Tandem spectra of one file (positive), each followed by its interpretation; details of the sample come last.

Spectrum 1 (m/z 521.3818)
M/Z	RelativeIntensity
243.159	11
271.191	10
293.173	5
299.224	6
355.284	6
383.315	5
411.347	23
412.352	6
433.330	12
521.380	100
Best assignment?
C29H54NaO6+; most likely C29H54O6 as [M+Na]+. No structure assigned. Likely class: Glycerolipids. (p = 0.95). tR 10.9 min.
Assigned peaks: 243.159 C13H23O4+; 271.191 C15H27O4+; 293.173 C15H26NaO4+; 355.284 C21H39O4+; 411.347 C25H47O4+; 433.330 C25H46NaO4+ loss of C4H8O2; 521.380 C29H54NaO6+ precursor

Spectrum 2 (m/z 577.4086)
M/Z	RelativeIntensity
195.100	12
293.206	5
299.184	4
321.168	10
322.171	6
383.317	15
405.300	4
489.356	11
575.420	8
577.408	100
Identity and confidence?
Ion formula probably C32H58NaO7+. tR 10.4 min.
Assigned peaks: 195.100 C9H16NaO3+; 299.184 C14H28NaO5+; 321.168 C16H26NaO5+; 383.317 C23H43O4+; 405.300 C25H41O4+; 489.356 C28H50NaO5+ loss of C4H8O2; 577.408 C32H58NaO7+ precursor

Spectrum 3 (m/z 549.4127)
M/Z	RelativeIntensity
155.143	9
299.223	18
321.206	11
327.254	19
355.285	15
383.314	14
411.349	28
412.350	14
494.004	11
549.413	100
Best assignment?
Composition C31H58NaO6+; not identified further. This scan alone may not settle the call. tR 11.3 min.

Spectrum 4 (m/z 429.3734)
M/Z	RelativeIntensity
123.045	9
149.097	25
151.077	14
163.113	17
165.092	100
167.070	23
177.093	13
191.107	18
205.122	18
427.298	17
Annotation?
Ion formula probably C29H49O2+. (p = 0.58). tR 10.6 min.
Assigned peaks: 123.045 C7H7O2+; 149.097 C10H13O+; 165.092 C10H13O2+; 191.107 C12H15O2+; 205.122 C13H17O2+
Candidates, with the chance of each: Cc1c(C)c2c(c(C)c1O)C=CC(C)(CCCC(C)CCCC(C)CCCC(C)C)O2 as [M+H]+: 30%; Tocopherylquinone, CC1=C(C)C(=O)C(CCC(C)(O)CCCC(C)CCCC(C)CCCC(C)C)=C(C)C1=O as [M+H-H2O]+: 7%; other: 63%

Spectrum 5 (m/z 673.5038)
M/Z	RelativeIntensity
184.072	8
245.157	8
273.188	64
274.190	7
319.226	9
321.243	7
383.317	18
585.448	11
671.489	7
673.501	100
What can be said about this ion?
Ion formula probably C39H70NaO7+. This scan alone may not settle the call. tR 11.3 min.

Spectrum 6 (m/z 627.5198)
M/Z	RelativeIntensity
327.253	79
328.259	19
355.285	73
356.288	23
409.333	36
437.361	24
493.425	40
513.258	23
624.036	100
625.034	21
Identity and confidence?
Unknown. tR 11.1 min.

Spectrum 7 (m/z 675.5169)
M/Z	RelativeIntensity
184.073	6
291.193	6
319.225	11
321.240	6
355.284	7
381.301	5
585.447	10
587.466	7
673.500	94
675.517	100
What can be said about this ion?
Ion formula probably C39H72NaO7+. This scan alone may not settle the call. tR 11.4 min.

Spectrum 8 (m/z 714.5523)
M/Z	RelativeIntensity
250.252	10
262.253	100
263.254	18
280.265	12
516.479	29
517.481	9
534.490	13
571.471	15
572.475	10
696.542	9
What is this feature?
A weak lead: HexCer 34:2;O3, C40H75NO9, [M+H]+. (p = 0.52). tR 10.0 min.
Assigned peaks: 250.252 C17H32N+; 262.253 C18H32N+; 516.479 C34H62NO2+; 534.490 C34H64NO3+; 571.471 C37H63O4+; 696.542 C40H74NO8+ loss of H2O

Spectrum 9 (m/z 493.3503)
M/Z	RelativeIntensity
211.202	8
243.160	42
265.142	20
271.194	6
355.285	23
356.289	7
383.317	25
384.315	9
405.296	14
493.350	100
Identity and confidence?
Composition C27H50NaO6+; not identified further. This scan alone may not settle the call. tR 10.5 min.

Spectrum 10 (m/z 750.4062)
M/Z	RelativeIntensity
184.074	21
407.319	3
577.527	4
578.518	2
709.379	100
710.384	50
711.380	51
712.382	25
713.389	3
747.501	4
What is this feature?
Candidate ion formulas, none certain: C37H61NNaO13+ 0.10. tR 10.3 min.

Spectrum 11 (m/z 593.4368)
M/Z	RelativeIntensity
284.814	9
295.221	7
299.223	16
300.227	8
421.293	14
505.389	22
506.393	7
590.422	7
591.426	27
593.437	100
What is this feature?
Ion formula probably C33H62NaO7+. This scan alone may not settle the call. tR 10.3 min.

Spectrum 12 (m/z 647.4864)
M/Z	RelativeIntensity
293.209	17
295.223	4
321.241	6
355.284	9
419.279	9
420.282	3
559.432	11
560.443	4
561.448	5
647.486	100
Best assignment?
Ion formula probably C37H68NaO7+. tR 11.2 min.
Assigned peaks: 293.209 C16H30NaO3+; 321.241 C18H34NaO3+; 355.284 C21H39O4+; 419.279 C23H40NaO5+; 647.486 C37H68NaO7+ precursor

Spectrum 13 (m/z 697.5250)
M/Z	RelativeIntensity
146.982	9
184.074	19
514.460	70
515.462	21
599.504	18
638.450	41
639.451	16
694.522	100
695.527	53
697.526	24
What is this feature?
Composition C37H75N2NaO6P+; not identified further. tR 9.9 min.

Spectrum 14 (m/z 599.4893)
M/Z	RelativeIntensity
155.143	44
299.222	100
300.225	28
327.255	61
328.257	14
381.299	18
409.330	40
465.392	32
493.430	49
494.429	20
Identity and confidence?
Low-mass fragments fit 155.143 C10H19O+. tR 10.7 min.

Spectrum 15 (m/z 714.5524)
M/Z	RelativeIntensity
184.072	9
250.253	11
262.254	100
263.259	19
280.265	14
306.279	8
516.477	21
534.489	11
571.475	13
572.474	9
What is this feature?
A weak lead: HexCer 34:2;O3, C40H75NO9, [M+H]+. (p = 0.51). tR 10.0 min.
Assigned peaks: 250.253 C17H32N+; 262.254 C18H32N+; 280.265 C18H34NO+; 306.279 C20H36NO+; 516.477 C34H62NO2+; 534.489 C34H64NO3+

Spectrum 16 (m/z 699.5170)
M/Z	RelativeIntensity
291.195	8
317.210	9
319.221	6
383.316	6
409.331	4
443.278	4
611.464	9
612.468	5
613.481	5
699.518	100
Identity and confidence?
Ion formula probably C41H72NaO7+. (p = 0.69). tR 11.5 min.
Assigned peaks: 291.195 C18H27O3+; 317.210 C18H30NaO3+; 383.316 C23H43O4+; 443.278 C25H40NaO5+; 611.464 C37H64NaO5+ loss of C4H8O2; 613.481 C37H66NaO5+ loss of C4H6O2; 699.518 C41H72NaO7+ precursor

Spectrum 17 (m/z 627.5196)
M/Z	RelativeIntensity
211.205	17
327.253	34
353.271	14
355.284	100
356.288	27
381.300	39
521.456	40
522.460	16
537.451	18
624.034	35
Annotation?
Candidate ion formulas, none certain: C37H71O7+ 0.69. The first would be C37H70O7 as [M+H]+. Assuming C37H71O7+: fragments: 537.451 C33H61O5+, 521.456 C33H61O4+, 381.300 C23H41O4+, 355.284 C21H39O4+, 327.253 C19H35O4+, 211.205 C14H27O+. tR 11.2 min.

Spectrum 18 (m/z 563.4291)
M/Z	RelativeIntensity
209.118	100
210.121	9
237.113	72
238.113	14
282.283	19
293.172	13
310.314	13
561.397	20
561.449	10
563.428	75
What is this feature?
Composition C32H60NaO6+; not identified further. This scan alone may not settle the call. tR 11.5 min.

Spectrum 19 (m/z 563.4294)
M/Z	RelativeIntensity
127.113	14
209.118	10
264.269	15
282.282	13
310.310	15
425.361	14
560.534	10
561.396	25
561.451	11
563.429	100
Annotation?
Composition C32H60NaO6+; not identified further. This scan alone may not settle the call. tR 11.5 min.

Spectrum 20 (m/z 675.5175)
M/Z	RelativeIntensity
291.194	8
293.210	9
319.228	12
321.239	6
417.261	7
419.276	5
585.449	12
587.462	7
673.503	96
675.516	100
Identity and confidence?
Ion formula probably C39H72NaO7+. This scan alone may not settle the call. tR 11.4 min.

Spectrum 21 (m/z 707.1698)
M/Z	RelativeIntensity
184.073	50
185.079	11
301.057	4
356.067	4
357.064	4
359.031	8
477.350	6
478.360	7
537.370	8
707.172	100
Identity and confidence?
Reads as siloxane background ion. This scan alone may not settle the call. (p = 0.93). tR 10.1 min.

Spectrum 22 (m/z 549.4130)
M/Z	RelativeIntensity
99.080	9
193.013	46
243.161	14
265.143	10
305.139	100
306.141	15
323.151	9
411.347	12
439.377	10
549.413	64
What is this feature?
Ion formula probably C31H58NaO6+. This scan alone may not settle the call. tR 11.4 min.

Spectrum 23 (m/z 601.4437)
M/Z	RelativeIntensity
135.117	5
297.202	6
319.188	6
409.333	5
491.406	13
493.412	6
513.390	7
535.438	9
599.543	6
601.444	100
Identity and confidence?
Composition C35H62NaO6+; not identified further. This scan alone may not settle the call. tR 11.5 min.

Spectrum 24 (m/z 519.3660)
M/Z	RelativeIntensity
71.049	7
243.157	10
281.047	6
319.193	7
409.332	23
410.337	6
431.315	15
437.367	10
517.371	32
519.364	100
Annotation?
Ion formula probably C29H52NaO6+. (p = 0.77). tR 10.5 min.
Assigned peaks: 71.049 C4H7O+; 243.157 C11H24NaO4+; 409.332 C25H45O4+; 431.315 C25H44NaO4+ loss of C4H8O2; 519.364 C29H52NaO6+ precursor

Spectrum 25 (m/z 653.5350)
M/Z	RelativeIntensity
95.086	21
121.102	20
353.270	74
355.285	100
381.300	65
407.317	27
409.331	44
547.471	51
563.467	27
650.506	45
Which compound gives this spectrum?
Low-mass fragments fit 95.086 C7H11+. tR 11.3 min.

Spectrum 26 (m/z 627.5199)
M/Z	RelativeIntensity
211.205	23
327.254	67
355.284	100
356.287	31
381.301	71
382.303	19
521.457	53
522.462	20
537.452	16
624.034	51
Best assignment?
Candidate ion formulas, none certain: C37H71O7+ 0.56. The first would be C37H70O7 as [M+H]+. Assuming C37H71O7+: main product ions: 537.452 C33H61O5+, 521.457 C33H61O4+, 381.301 C23H41O4+, 355.284 C21H39O4+, 327.254 C19H35O4+, 211.205 C14H27O+. tR 11.2 min.

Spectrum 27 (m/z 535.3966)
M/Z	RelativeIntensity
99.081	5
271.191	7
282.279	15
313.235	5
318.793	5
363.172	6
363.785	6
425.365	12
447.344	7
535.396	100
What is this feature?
Ion formula probably C30H56NaO6+. This scan alone may not settle the call. tR 11.1 min.

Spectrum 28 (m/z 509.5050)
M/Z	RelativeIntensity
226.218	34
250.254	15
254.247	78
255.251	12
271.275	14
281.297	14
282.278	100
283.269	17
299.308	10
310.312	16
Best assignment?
Composition C32H65N2O2+; not identified further. This scan alone may not settle the call. tR 11.2 min.

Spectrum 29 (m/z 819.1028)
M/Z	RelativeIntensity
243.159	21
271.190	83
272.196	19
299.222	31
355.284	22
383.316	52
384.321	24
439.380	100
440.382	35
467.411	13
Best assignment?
No annotation. tR 11.4 min.

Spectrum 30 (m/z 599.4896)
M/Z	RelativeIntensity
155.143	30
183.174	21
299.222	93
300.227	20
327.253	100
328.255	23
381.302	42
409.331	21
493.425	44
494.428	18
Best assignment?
Ion formula probably C35H67O7+. (p = 0.54). tR 10.8 min.
Assigned peaks: 155.143 C10H19O+; 183.174 C12H23O+; 299.222 C17H31O4+; 327.253 C19H35O4+; 409.331 C25H45O4+; 493.425 C31H57O4+

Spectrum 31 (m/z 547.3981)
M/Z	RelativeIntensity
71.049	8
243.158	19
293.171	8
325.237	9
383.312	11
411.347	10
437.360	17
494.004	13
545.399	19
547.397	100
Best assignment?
Composition C31H56NaO6+; not identified further. This scan alone may not settle the call. tR 10.9 min.

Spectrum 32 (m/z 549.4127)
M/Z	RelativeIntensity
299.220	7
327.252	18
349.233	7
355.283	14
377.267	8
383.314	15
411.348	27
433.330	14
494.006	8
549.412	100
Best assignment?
Ion formula probably C31H58NaO6+. tR 11.3 min.
Assigned peaks: 299.220 C15H32NaO4+; 327.252 C17H36NaO4+; 355.283 C19H40NaO4+; 377.267 C21H38NaO4+; 383.314 C21H44NaO4+; 411.348 C25H47O4+; 433.330 C25H46NaO4+; 549.412 C31H58NaO6+ precursor

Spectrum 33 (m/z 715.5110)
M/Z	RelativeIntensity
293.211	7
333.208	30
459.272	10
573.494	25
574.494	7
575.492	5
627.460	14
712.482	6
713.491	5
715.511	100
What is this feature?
No confident match or formula. tR 11.1 min.

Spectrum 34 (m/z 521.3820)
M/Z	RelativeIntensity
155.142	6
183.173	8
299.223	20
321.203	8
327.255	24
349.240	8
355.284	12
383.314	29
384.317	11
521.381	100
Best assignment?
Composition C29H54NaO6+; not identified further. This scan alone may not settle the call. tR 10.8 min.

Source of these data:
Source given for the study: food metagenome
Instrument: maXis
Method: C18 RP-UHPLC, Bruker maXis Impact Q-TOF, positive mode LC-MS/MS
Material: food and beverage
Extract: ethanol
Dataset: Global Foodomics dataset 3500
